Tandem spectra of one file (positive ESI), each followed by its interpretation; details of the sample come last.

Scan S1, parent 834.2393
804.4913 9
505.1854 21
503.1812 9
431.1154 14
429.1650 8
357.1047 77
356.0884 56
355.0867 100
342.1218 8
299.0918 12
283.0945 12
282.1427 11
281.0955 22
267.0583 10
Likely siloxane background ion. A better scan would help confirm this. tR 23.8 min.

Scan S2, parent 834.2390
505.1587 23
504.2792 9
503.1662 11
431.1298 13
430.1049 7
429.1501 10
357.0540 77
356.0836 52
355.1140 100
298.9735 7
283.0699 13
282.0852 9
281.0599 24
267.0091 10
Likely siloxane background ion. A better scan would help confirm this. tR 23.7 min.

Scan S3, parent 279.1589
279.1571 13 C16H23O4+ precursor
261.1867 3
149.0237 100 C8H5O3+
137.0965 5 C9H13O+
123.0799 3
121.1015 4
C16H23O4+; most likely C16H22O4 as [M+H]+. No structure assigned. tR 23.0 min.
Candidates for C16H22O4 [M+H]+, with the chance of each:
Dibutyl phthalate, CCCCOC(=O)c1ccccc1C(=O)OCCCC (0.32)
Octyl hydrogen phthalate, CCCCCCCCOC(=O)c1ccccc1C(=O)O (0.06)
Diisobutyl phthalate, CC(C)COC(=O)c1ccccc1C(=O)OCC(C)C (0.05)
something else (0.57)

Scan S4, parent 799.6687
781.7611 18
740.7360 2
739.7170 8
658.7163 10
657.7454 4
184.0513 100 C12H8O2+•
C46H92N2O6P+; most likely C46H91N2O6P as [M+H]+. No structure assigned. A better scan would help confirm this. tR 23.3 min.

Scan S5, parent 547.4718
529.6333 3
491.4716 2
473.4897 12
311.2873 24
293.2391 16
237.2212 100 C16H29O+
219.2056 24
163.1759 5
153.1296 4
149.1310 11
137.1135 6
135.1095 16
123.1531 6
121.0870 11 C5H13O3+
Tentative composition C35H63O4+. tR 24.1 min.

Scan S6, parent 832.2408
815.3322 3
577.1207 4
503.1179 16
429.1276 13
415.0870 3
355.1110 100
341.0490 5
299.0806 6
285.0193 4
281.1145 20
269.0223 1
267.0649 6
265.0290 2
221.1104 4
Likely siloxane background ion. A better scan would help confirm this. tR 23.7 min.

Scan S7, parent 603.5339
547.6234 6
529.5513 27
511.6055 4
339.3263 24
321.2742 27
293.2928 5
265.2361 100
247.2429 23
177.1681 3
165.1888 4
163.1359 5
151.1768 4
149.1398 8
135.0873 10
Tentative composition C39H71O4+. Much of the strong signal is not assigned to this ion. tR 23.4 min.

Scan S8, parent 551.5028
551.5048 100 C35H67O4+ precursor
240.2409 4
239.2376 29 C16H31O+
221.2269 6 C16H29+
165.1642 4 C12H21+
151.1485 5 C11H19+
137.1329 12 C10H17+
125.1327 4 C9H17+
123.1171 24 C9H15+
111.1170 6 C8H15+
109.1013 41 C8H13+
97.1011 17 C7H13+
96.0889 2
95.0854 54 C7H11+
Ion formula C35H67O4+; adduct and structure open. Class: Glycerolipids. tR 23.3 min.

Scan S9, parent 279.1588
279.1559 13
263.3031 2
226.9144 3
224.9940 2
153.8746 2
149.0236 100 C8H5O3+
137.0959 6 C9H13O+
123.0805 4
95.0851 4
91.9015 2
Tentatively Dibutyl phthalate, CCCCOC(=O)c1ccccc1C(=O)OCCCC or a related isomer (C16H22O4, [M+H]+). tR 23.8 min.
Candidates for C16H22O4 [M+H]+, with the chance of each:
Dibutyl phthalate, CCCCOC(=O)c1ccccc1C(=O)OCCCC (0.51)
Diisobutyl phthalate, CC(C)COC(=O)c1ccccc1C(=O)OCC(C)C (0.07)
MEHP, CCCCC(CC)COC(=O)c1ccccc1C(=O)O (0.05)
something else (0.37)

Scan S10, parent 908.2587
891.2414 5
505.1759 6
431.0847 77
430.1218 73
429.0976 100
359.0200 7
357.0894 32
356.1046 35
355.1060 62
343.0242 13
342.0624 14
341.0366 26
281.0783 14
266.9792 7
Likely siloxane background ion. A better scan would help confirm this. tR 24.2 min.

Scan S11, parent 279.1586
279.1578 15 C16H23O4+ precursor
261.2209 3
240.7740 2
233.7386 2
168.9652 3
161.9096 2
152.1842 2
149.0236 100 C8H5O3+
109.1007 4 C8H13+
95.0849 3
Tentatively Dibutyl phthalate, CCCCOC(=O)c1ccccc1C(=O)OCCCC or a related isomer (C16H22O4, [M+H]+). tR 23.4 min.
Candidates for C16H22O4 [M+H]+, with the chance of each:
Dibutyl phthalate, CCCCOC(=O)c1ccccc1C(=O)OCCCC (0.51)
Diisobutyl phthalate, CC(C)COC(=O)c1ccccc1C(=O)OCC(C)C (0.07)
MEHP, CCCCC(CC)COC(=O)c1ccccc1C(=O)O (0.05)
something else (0.37)

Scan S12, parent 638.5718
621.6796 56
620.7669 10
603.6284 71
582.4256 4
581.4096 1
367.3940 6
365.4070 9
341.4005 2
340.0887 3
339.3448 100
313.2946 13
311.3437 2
Ion formula C39H76NO5+; adduct and structure open. A better scan would help confirm this. Much of the strong signal is not assigned to this ion. tR 23.6 min.

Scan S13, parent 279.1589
279.1564 17 C16H23O4+ precursor
261.2228 3
257.1174 3
231.2484 3
226.0379 3
199.7883 3
149.0236 100 C8H5O3+
145.0354 3
137.0969 4 C9H13O+
116.9255 3
97.8880 3
93.9696 2
C16H23O4+; most likely C16H22O4 as [M+H]+. No structure assigned. A better scan would help confirm this. tR 23.2 min.
Candidates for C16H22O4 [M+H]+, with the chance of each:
Dibutyl phthalate, CCCCOC(=O)c1ccccc1C(=O)OCCCC (0.42)
Diisobutyl phthalate, CC(C)COC(=O)c1ccccc1C(=O)OCC(C)C (0.06)
MEHP, CCCCC(CC)COC(=O)c1ccccc1C(=O)O (0.05)
Octyl hydrogen phthalate, CCCCCCCCOC(=O)c1ccccc1C(=O)O (0.04)
something else (0.43)

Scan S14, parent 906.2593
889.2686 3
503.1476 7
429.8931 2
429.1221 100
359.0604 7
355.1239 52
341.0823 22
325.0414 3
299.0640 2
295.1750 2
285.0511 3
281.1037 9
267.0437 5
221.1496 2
Likely siloxane background ion. A better scan would help confirm this. tR 24.2 min.

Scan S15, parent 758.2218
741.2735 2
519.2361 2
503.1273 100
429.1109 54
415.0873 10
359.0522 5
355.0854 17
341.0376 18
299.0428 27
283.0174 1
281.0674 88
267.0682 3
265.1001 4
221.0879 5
Likely siloxane background ion. A better scan would help confirm this. tR 23.0 min.

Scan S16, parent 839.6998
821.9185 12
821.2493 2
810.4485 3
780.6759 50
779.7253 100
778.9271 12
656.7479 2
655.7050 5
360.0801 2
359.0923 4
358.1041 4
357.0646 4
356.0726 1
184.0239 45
Tentative composition C49H96N2O6P+. A better scan would help confirm this. tR 23.6 min.

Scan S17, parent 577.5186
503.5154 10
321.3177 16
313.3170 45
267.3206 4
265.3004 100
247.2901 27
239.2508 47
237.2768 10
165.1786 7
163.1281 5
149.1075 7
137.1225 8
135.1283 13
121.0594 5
Ion formula C37H69O4+; adduct and structure open. A better scan would help confirm this. Much of the strong signal is not assigned to this ion. tR 23.5 min.

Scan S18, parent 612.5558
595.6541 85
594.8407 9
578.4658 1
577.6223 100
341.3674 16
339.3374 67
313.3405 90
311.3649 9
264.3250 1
Ion formula C37H74NO5+; adduct and structure open. A better scan would help confirm this. Much of the strong signal is not assigned to this ion. tR 23.5 min.

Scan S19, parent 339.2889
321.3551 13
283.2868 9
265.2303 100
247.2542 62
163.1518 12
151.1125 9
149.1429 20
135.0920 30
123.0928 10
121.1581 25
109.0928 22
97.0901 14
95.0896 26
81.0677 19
Tentative composition C21H39O3+. A better scan would help confirm this. Much of the strong signal is not assigned to this ion. tR 23.5 min.

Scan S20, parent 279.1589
262.3226 1
261.3081 11
243.2701 2
233.1958 1
221.1522 2
219.1482 1
205.0855 100 C12H13O3+ (C4H10O lost)
191.2082 1
167.0334 7 C8H7O4+
149.0362 27
125.0969 2
Tentative composition C16H23O4+. tR 22.9 min.

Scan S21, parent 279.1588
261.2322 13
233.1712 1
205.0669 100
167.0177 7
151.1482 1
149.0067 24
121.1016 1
Ion formula C16H23O4+; adduct and structure open. A better scan would help confirm this. Much of the strong signal is not assigned to this ion. tR 23.5 min.

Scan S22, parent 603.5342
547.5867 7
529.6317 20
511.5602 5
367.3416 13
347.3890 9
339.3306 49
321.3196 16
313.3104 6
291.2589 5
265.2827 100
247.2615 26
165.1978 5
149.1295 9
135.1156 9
Tentative composition C39H71O4+. Much of the strong signal is not assigned to this ion. tR 23.6 min.

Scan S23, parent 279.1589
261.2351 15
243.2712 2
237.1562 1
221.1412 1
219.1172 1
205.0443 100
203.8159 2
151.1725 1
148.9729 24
Ion formula C16H23O4+; adduct and structure open. A better scan would help confirm this. Much of the strong signal is not assigned to this ion. tR 23.9 min.

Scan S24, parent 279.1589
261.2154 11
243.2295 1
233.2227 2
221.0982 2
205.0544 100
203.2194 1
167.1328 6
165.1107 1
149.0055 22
Ion formula C16H23O4+; adduct and structure open. A better scan would help confirm this. Much of the strong signal is not assigned to this ion. tR 23.2 min.

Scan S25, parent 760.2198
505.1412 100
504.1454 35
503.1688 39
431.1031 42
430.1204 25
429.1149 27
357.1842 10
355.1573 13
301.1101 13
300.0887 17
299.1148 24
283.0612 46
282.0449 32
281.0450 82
Likely siloxane background ion. A better scan would help confirm this. tR 23.0 min.

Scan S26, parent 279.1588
279.1578 19 C16H23O4+ precursor
261.1496 5 C16H21O3+ (H2O lost)
240.7483 4
149.0237 100 C8H5O3+
131.8916 3
128.9513 2
121.1005 3
109.1021 3
106.1096 2
95.0858 3
95.0807 2
C16H23O4+; most likely C16H22O4 as [M+H]+. No structure assigned. tR 23.5 min.
Candidates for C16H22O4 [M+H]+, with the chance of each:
Dibutyl phthalate, CCCCOC(=O)c1ccccc1C(=O)OCCCC (0.30)
Diisobutyl phthalate, CC(C)COC(=O)c1ccccc1C(=O)OCC(C)C (0.11)
MEHP, CCCCC(CC)COC(=O)c1ccccc1C(=O)O (0.07)
Octyl hydrogen phthalate, CCCCCCCCOC(=O)c1ccccc1C(=O)O (0.05)
something else (0.47)

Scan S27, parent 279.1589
279.1564 12 C16H23O4+ precursor
212.9621 3
185.9538 3
175.0272 3
163.1123 3
149.0236 100 C8H5O3+
138.8635 3
137.0966 6 C9H13O+
124.1083 3
109.1006 4
Tentatively Dibutyl phthalate, CCCCOC(=O)c1ccccc1C(=O)OCCCC or a related isomer (C16H22O4, [M+H]+). tR 24.1 min.
Candidates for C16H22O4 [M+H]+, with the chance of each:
Dibutyl phthalate, CCCCOC(=O)c1ccccc1C(=O)OCCCC (0.51)
Diisobutyl phthalate, CC(C)COC(=O)c1ccccc1C(=O)OCC(C)C (0.07)
MEHP, CCCCC(CC)COC(=O)c1ccccc1C(=O)O (0.05)
something else (0.37)

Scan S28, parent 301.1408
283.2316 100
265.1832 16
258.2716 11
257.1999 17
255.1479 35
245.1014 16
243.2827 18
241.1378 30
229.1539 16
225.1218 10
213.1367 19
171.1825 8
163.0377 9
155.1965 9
Ion formula C16H22NaO4+; adduct and structure open. Another ion of the same compound would help confirm this. Much of the strong signal is not assigned to this ion. tR 24.2 min.

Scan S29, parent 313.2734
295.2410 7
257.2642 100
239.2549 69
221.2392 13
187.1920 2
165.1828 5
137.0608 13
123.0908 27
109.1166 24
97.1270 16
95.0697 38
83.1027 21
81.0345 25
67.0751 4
Tentative composition C19H37O3+. A better scan would help confirm this. Much of the strong signal is not assigned to this ion. tR 23.5 min.

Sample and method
Sample origin: Homo sapiens
Mass spectrometer: LTQ Orbitrap Velos
Time: 48 h
Extract: chloroform/methanol lipid phase (MPLEx)
Treatment: mock infection (no virus)
Material: hepatocarcinoma cell line cells
Method: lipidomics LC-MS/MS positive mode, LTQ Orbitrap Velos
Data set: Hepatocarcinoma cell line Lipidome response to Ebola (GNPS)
Keywords: omics, lipidomics, Ebola
